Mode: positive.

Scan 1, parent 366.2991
STRONG (> 50 %):
306.2782 [C20H36NO+ (C2H4O2 lost)]
WEAK (≤ 15 %):
55.0544, 62.0601 [C2H8NO+], 67.0542, 69.0698, 81.0697, 83.0853, 86.0598 [C4H8NO+], 87.0439 [C4H7O2+], 93.0697, 95.0853, 97.1010, 98.0598, 104.0704 [C4H10NO2+], 109.1010, 121.1010, 177.1270, 307.2819, 324.2886 [C20H38NO2+ (C2H2O lost)], 333.2413, 334.2448, 366.2996 [C22H40NO3+ precursor]
Ion C22H40NO3+, likely [M+H]+ of C22H39NO3; structure open. Estimated probability 0.84. Observed at 8.0 min.
Possible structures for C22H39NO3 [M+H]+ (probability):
- CCCCCC=CCC=CCCCCCCCC(=O)NCCOC(C)=O (in silico) 0.22
- other 0.78

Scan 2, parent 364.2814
STRONG (> 50 %):
364.2813 [C20H39NNaO3+ precursor]
WEAK (≤ 15 %):
57.0701 [C4H9+], 67.0542 [C5H7+], 69.0698 [C5H9+], 71.0855 [C5H11+], 81.0697 [C6H9+], 83.0102 [C2H4NaO2+], 83.0853 [C6H11+], 85.1011 [C6H13+], 89.0595, 95.0855 [C7H11+], 107.0852 [C8H11+], 109.1009 [C8H13+], 121.1008, 133.0859, 133.1009 [C10H13+], 147.1166 [C11H15+], 151.0963, 168.1016 [C9H14NO2+ (C11H25NaO lost)], 198.1121, 210.1115, 282.2784 [C18H36NO+ (C2H3NaO2 lost)], 283.2820, 304.2609 [C18H35NNaO+ (C2H4O2 lost)], 329.2097, 333.2422, 337.0248, 347.3278
Ion C20H39NNaO3+, likely [M+Na]+ of C20H39NO3; structure open. Estimated probability 0.74. Observed at 8.1 min.

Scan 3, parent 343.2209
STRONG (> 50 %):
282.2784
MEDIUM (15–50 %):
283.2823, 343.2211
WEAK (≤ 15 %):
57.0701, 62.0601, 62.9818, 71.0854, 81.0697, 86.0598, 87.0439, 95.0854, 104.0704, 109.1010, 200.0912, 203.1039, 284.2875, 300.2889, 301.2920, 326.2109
Fragments with one fitting formula: 104.0704 C4H10NO2+, 87.0439 C4H7O2+, 62.0601 C2H8NO+. Observed at 8.1 min.

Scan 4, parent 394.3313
STRONG (> 50 %):
86.0962 [C5H12N+], 132.1016 [C6H14NO2+], 182.1172 [C10H16NO2+]
MEDIUM (15–50 %):
69.0698 [C5H9+], 213.1633 [C16H21+ (C8H23NO3 lost)]
WEAK (≤ 15 %):
57.0700 [C4H9+], 67.0542 [C5H7+], 81.0697 [C6H9+], 83.0853 [C6H11+], 93.0697, 95.0853 [C7H11+], 107.0854, 109.1009 [C8H13+], 121.1009, 123.1164, 143.0852 [C11H11+], 147.1164, 155.0852, 157.1008, 168.1016, 170.1172 [C9H16NO2+], 183.1198, 199.1478 [C15H19+ (C9H25NO3 lost)], 225.1632, 251.1786, 267.1738, 348.3252 [C23H42NO+ (CH2O2 lost)], 375.3036
Ion C24H44NO3+, likely [M+H]+ of C24H43NO3; structure open. Estimated probability 0.95. Observed at 8.1 min.

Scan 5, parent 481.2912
STRONG (> 50 %):
481.2909 [C28H42NaO5+ precursor]
MEDIUM (15–50 %):
355.2233 [C21H32NaO3+ (C7H10O2 lost)]
WEAK (≤ 15 %):
69.0698, 165.0519, 228.1589, 356.2264, 396.2496, 439.3173, 463.2802 [C28H40NaO4+ (H2O lost)], 464.2831
Ion C28H42NaO5+, likely [M+Na]+ of C28H42O5; structure open. Estimated probability 0.83. Observed at 8.1 min.
Possible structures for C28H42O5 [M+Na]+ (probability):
- Chaxine B, CC(C)C(C)C=CC(C)C1CCC2C(=CC(=O)OC3(C)CCC(O)CC3=O)C(=O)CCC21C 0.30
- CC(C)C(C)C=CC(C)C1CCC2C(=CC(=O)OC3CCC(C)(O)C(=O)C3)C(=O)CCC21C 0.05
- other 0.65

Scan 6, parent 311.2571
STRONG (> 50 %):
71.0854 [C5H11+], 135.0437, 161.0957 [C11H13O+ (C8H22O2 lost)], 270.2785, 279.2312 [C18H31O2+ (CH4O lost)]
MEDIUM (15–50 %):
57.0701 [C4H9+], 67.0542 [C5H7+], 69.0698 [C5H9+], 81.0697 [C6H9+], 83.0854 [C6H11+], 93.0697 [C7H9+], 95.0853 [C7H11+], 97.1009 [C7H13+], 99.0802 [C6H11O+], 107.0853 [C8H11+], 109.1010 [C8H13+], 121.1009, 135.1164 [C10H15+ (C9H20O3 lost)], 147.1164 [C11H15+ (C8H20O3 lost)], 153.1270 [C10H17O+ (C9H18O2 lost)], 261.2209 [C18H29O+ (CH6O2 lost)], 293.2104
WEAK (≤ 15 %):
55.0544 [C4H7+], 109.0646 [C7H9O+], 123.1164 [C9H15+ (C10H20O3 lost)], 177.0542, 183.1374 [C11H19O2+ (C8H16O lost)], 243.2099 [C18H27+ (CH8O3 lost)]
Tentatively S-Methoprene, COC(C)(C)CCCC(C)CC=CC(C)=CC(=O)OC(C)C or a related isomer (C19H34O3, [M+H]+). Estimated probability 0.66. Observed at 8.0 min.
Possible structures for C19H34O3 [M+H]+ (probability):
- S-Methoprene, COC(C)(C)CCCC(C)CC=CC(C)=CC(=O)OC(C)C 0.35
- other 0.65

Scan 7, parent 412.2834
STRONG (> 50 %):
182.1171 [C10H16NO2+], 214.1068
MEDIUM (15–50 %):
170.1171 [C9H16NO2+], 394.2728 [C26H36NO2+ (H2O lost)], 412.2833 [C26H38NO3+ precursor]
WEAK (≤ 15 %):
69.0698 [C5H9+], 95.0853 [C7H11+], 97.0645 [C6H9O+], 107.0852, 109.1009 [C8H13+], 119.0852 [C9H11+], 121.1009, 143.0852 [C11H11+], 161.1320, 183.1204, 196.0962 [C10H14NO3+], 196.1328 [C11H18NO2+], 199.1478, 201.1632 [C15H21+], 213.1632 [C16H21+ (C10H17NO3 lost)], 215.1102, 217.1944 [C16H25+ (C10H13NO3 lost)], 224.1638 [C13H22NO2+ (C13H16O lost)], 225.1632 [C17H21+ (C9H17NO3 lost)], 231.1737 [C16H23O+ (C10H15NO2 lost)], 243.1736 [C17H23O+ (C9H15NO2 lost)], 384.2890 [C25H38NO2+ (CO lost)], 395.2764
Ion formula C26H38NO3+; adduct and structure open. Estimated probability 0.99. Observed at 8.0 min.

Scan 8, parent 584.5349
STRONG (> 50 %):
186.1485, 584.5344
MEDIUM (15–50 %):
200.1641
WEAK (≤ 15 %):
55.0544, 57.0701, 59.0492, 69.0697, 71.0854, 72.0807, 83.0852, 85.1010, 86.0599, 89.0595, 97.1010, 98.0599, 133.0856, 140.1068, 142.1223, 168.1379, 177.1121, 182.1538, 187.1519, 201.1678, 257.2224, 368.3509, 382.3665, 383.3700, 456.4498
Fragments with one fitting formula: 168.1379 C10H18NO+, 89.0595 C4H9O2+. Tentative formulas, best first: C34H70N3O4+ (92% of fragment height). Observed at 8.0 min.

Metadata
Organism: Alternaria
Instrument: Q Exactive
Material: fungal culture extract
Method: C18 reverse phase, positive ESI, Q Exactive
Extract: ethyl acetate
Time: 3 weeks
Study: Chemical and Genetic Fungal Diversity
Keywords: LCMS, ALTERNARIA
Accession: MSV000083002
